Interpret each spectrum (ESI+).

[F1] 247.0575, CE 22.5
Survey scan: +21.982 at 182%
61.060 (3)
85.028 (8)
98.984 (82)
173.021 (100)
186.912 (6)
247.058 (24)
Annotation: Best ion formula, uncertain: C6H16O8P+. Eluted at 39 s.
Structure candidates for C6H15O8P [M+H]+, most likely first: glycero-3-phospho-(1'-glycerol), O=P(O)(OCC(O)CO)OCC(O)CO 12%; bis(1,3-dihydroxypropan-2-yl) hydrogen phosphate, O=P(O)(OC(CO)CO)OC(CO)CO 5%; not listed 83%
Fragment ions: 85.028 C4H5O2+; 98.984 H4O4P+; 173.021 C3H10O6P+ loss of C3H6O2; 247.058 C6H16O8P+ (precursor)

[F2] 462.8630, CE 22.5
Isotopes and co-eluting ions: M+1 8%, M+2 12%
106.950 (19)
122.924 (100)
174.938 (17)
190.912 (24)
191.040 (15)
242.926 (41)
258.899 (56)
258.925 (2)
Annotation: Likely inorganic or metal-containing ion. Eluted at 45 s.

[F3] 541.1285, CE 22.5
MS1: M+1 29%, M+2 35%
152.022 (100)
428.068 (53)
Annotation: Formula candidates: C27H27ClN2O6P+ (94% of fragment height). Eluted at 50 s.

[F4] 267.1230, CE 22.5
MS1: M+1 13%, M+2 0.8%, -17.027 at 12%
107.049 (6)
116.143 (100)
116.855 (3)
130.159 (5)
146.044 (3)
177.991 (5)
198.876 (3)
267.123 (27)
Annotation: Low-mass fragments fit 116.143 C7H18N+. Eluted at 55 s.

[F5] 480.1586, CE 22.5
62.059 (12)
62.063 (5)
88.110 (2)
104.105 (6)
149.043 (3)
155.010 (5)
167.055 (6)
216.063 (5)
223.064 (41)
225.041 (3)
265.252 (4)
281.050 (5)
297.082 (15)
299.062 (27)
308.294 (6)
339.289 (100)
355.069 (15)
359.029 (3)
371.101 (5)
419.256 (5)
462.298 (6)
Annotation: Likely metal adduct ion. The spectrum may be mixed. Eluted at 130 s.

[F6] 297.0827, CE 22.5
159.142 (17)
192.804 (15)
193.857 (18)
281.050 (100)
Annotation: [M+Na]+ of C12H13F3N2O2, probably Fluzinamide, CNC(=O)N1CC(Oc2cccc(C(F)(F)F)c2)C1. Eluted at 131 s.
Fragment ions: 281.050 C11H9F3N2NaO2+ loss of CH4

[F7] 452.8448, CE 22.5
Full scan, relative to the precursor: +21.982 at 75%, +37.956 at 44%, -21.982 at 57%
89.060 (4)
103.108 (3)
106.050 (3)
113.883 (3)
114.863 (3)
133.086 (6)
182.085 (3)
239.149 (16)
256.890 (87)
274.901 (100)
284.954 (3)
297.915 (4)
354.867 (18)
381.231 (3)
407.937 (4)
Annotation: Likely inorganic or metal-containing ion. Eluted at 160 s.

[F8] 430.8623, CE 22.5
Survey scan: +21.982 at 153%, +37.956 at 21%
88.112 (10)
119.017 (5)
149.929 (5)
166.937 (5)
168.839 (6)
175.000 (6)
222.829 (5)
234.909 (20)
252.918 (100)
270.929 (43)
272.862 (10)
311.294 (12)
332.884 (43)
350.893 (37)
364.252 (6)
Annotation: Likely inorganic or metal-containing ion. Eluted at 196 s.

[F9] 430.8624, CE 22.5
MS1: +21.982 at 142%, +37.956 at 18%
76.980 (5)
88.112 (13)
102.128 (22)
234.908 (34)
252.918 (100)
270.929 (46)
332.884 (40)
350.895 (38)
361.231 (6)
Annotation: Likely inorganic or metal-containing ion. Eluted at 239 s.

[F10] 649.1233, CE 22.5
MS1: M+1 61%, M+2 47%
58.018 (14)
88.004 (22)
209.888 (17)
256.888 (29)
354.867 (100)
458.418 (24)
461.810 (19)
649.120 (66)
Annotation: Likely inorganic or metal-containing ion. Eluted at 261 s.

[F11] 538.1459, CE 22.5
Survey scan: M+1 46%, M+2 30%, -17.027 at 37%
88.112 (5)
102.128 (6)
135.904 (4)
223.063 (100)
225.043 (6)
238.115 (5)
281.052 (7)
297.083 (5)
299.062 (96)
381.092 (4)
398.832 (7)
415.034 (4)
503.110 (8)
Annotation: Likely siloxane background ion. Eluted at 304 s.

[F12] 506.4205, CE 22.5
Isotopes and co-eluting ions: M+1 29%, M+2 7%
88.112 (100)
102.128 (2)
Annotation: Formula candidates: C31H56NO4+ (64% of fragment height). Low-mass fragments fit 88.112 C5H14N+. Eluted at 331 s.

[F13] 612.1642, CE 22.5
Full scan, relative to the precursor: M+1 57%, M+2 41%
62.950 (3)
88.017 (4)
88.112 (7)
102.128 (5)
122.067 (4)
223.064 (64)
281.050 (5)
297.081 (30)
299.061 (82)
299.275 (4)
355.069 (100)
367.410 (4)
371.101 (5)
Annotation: Likely siloxane background ion. Eluted at 364 s.

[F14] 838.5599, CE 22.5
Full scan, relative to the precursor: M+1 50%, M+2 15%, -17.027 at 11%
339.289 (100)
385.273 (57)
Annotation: Best ion formula, uncertain: C46H81NO10P+. Eluted at 381 s.
Fragment ions: 339.289 C21H39O3+

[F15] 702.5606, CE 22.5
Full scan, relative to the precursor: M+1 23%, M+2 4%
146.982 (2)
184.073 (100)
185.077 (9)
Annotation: [M+H]+ of SM 34:2;O2, C39H77N2O6P. The selected precursor is its M+1 isotope peak. Eluted at 396 s.

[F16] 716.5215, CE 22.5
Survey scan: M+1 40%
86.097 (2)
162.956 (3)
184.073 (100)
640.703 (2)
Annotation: Best ion formula, uncertain: C39H75NO8P+. Eluted at 400 s.
Fragment ions: 184.073 C5H15NO4P+

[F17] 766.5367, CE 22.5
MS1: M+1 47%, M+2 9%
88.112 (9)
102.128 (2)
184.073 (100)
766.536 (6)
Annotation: Best ion formula, uncertain: C43H77NO8P+. Eluted at 400 s.
Fragment ions: 88.112 C5H14N+; 184.073 C5H15NO4P+; 766.536 C43H77NO8P+ (precursor)

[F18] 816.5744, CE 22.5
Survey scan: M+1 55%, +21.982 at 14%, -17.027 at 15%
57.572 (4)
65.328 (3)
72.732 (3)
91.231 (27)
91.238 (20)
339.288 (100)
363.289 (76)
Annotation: The ion is C44H83NO10P+. Likely class: Glycerophospholipids. Eluted at 405 s.
Fragment ions: 339.288 C21H39O3+; 363.289 C23H39O3+

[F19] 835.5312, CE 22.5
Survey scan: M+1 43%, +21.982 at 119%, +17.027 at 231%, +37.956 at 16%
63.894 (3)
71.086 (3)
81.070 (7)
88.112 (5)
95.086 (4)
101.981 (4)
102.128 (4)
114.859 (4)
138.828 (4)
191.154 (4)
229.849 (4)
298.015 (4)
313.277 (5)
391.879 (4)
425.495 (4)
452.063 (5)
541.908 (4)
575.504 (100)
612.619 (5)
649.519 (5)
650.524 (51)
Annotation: Likely formula C43H79O13P ([M+H]+, ion C43H80O13P+). Eluted at 426 s.
Fragment ions: 81.070 C6H9+; 575.504 C37H67O4+; 649.519 C36H74O7P+

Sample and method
Species: Homo sapiens
MS platform: Thermo Q Exactive Orbitrap
Study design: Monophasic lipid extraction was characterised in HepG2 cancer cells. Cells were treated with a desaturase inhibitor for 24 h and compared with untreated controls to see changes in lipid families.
Run details: time: 24 h; treatment: desaturase inhibitor; method: Reversed phase; Acquity CSH C18 (100 x 2.1mm, 1.7um); strain: HepG2; material: HepG2 cells
Title: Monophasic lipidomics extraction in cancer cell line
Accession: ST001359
